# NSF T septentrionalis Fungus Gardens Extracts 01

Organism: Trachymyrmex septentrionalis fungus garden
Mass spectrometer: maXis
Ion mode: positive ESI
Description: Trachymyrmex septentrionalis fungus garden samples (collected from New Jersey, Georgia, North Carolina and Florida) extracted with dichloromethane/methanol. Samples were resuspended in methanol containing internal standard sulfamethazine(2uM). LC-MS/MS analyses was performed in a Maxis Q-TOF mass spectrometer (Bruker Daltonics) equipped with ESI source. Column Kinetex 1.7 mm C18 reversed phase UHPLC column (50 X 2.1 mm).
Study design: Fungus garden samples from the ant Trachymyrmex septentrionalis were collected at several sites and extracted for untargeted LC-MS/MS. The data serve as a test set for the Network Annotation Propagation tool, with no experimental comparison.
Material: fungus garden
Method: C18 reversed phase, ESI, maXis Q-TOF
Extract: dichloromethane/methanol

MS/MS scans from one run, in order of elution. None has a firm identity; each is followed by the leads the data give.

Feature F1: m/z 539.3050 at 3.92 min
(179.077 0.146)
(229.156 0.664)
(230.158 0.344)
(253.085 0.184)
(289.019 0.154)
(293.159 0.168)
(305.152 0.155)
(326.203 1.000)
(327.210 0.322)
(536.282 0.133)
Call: Ion C26H43N4O8+, likely [M+H]+ of C26H42N4O8; structure open. A better scan would help confirm this.
Peak formulas, by exact mass: 253.085 C16H13O3+; 179.077 C4H11N4O4+

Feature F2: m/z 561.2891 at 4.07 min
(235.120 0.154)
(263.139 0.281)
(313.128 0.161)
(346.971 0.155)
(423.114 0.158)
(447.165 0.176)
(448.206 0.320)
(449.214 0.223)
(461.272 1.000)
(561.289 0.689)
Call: Ion C26H42N4NaO8+, likely [M+Na]+ of C26H42N4O8; structure open. Another ion of the same compound would help confirm this.
Peak formulas, by exact mass: 561.289 C26H42N4NaO8+ precursor; 461.272 C22H38N4NaO5+

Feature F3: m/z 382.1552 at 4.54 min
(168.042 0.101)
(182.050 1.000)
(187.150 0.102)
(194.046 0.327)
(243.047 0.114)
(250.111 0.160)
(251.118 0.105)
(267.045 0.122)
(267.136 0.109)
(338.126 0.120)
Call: Best ion formula, uncertain: C16H24N5O4S+.
Peak formulas, by exact mass: 267.045 C14H9N3OS+•; 250.111 C10H20NO4S+; 182.050 C6H8N5S+; 168.042 C8H8O4+•
Possible structures for C16H23N5O4S [M+H]+ (probability): CSc1nc(NCC=C(C)C)c2ncn(C3OC(CO)C(O)C3O)c2n1, p=45%; none of these, p=55%

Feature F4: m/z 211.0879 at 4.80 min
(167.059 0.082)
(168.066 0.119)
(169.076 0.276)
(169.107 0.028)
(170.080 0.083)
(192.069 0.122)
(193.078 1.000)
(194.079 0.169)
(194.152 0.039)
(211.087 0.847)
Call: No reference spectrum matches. Formula candidates: C11H16O2P+ (33% of fragment height). Mass differences fit H2O to 193.078.

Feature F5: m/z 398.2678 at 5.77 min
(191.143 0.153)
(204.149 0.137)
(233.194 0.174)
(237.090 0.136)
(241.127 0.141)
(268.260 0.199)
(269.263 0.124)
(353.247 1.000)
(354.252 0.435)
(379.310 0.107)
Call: Best ion formula, uncertain: C25H36NO3+.

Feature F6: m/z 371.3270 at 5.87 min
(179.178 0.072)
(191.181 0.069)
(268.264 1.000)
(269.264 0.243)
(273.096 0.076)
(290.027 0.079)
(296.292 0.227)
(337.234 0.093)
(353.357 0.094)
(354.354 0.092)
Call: Best ion formula, uncertain: C21H43N2O3+.
Peak formulas, by exact mass: 268.264 C17H34NO+

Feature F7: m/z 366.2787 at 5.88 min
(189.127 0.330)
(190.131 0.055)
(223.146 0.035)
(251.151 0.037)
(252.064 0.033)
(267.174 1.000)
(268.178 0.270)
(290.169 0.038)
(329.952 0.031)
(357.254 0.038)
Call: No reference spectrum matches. Formula candidates: C25H36NO+ (31% of fragment height).

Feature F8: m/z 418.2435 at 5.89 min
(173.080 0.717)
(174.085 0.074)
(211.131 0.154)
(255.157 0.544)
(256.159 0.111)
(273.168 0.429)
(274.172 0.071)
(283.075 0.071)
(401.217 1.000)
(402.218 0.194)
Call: Best ion formula, uncertain: C20H36NO8+. A better scan would help confirm this.
Peak formulas, by exact mass: 401.217 C20H33O8+ loss of NH3; 273.168 C14H25O5+; 173.080 C8H13O4+

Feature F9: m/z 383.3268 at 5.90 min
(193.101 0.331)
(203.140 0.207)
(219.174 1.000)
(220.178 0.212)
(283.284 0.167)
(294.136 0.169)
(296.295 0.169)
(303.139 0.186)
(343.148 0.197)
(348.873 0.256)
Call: Best ion formula, uncertain: C22H43N2O3+. A better scan would help confirm this. Some main peaks are unassigned, so the spectrum may be mixed.

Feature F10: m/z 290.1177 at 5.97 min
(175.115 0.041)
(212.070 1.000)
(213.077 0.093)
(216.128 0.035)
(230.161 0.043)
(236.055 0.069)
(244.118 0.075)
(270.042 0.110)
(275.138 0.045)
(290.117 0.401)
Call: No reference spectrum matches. Formula candidates: C19H16NO2+ (28% of fragment height). Mass differences fit C6H6 to 212.070.

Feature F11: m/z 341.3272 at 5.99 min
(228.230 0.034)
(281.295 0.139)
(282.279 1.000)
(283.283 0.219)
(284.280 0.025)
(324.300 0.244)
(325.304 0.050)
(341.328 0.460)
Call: Ion C19H41N4O+, likely [M+H]+ of C19H40N4O; structure open. Likely class: Carboximidic acids and derivatives.
Peak formulas, by exact mass: 341.328 C19H41N4O+ precursor; 324.300 C19H38N3O+ loss of NH3; 282.279 C18H36NO+ loss of CH5N3; 281.295 C18H37N2+ loss of CH4N2O
Possible structures for C19H40N4O [M+H]+ (probability): N-[4-(diaminomethylideneamino)butyl]tetradecanamide, CCCCCCCCCCCCCC(=O)NCCCCN=C(N)N, p=30%; none of these, p=70%

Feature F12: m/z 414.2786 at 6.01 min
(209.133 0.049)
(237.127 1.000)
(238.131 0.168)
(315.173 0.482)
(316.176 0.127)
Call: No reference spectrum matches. Formula candidates: C29H36NO+ (65% of fragment height); C21H40N3O3S+ (81% of fragment height). If right, neutral C29H35NO, [M+H]+. Assuming C29H36NO+: assigned ions: 315.173 C23H23O+, 237.127 C17H17O+, 209.133 C16H17+.

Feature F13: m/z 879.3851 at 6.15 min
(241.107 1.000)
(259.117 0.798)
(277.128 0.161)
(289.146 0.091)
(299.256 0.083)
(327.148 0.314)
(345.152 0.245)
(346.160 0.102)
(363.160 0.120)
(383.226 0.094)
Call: Best ion formula, uncertain: C40H63O21+.
Peak formulas, by exact mass: 383.226 C17H35O9+; 363.160 C23H23O4+; 345.152 C16H25O8+; 299.256 C18H35O3+; 277.128 C12H21O7+; 259.117 C12H19O6+; 241.107 C12H17O5+
Possible structures for C40H62O21 [M+H]+ (probability): CC(O)CC(=O)OC(C)CC(=O)OC(C)CC(=O)OC(C)CC(=O)OC(C)CC(=O)OC(C)CC(=O)OC(C)CC(=O)OC(C)CC(=O)OC(C)CC(=O)OC(C)CC(=O)O, p=18%; none of these, p=82%

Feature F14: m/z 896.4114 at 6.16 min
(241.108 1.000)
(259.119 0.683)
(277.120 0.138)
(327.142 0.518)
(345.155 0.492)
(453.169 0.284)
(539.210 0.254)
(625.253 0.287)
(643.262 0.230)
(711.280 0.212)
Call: Best ion formula, uncertain: C40H66NO21+. Another ion of the same compound would help confirm this.
Peak formulas, by exact mass: 643.262 C23H47O20+; 625.253 C23H45O19+; 539.210 C26H35O12+; 453.169 C29H25O5+; 345.155 C16H25O8+; 327.142 C16H23O7+; 259.119 C15H17NO3+•

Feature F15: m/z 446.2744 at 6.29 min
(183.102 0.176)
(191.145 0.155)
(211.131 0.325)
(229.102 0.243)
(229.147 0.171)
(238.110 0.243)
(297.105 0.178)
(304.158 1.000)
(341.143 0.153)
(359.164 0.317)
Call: Best ion formula, uncertain: C22H40NO8+. A better scan would help confirm this. Some main peaks are unassigned, so the spectrum may be mixed.
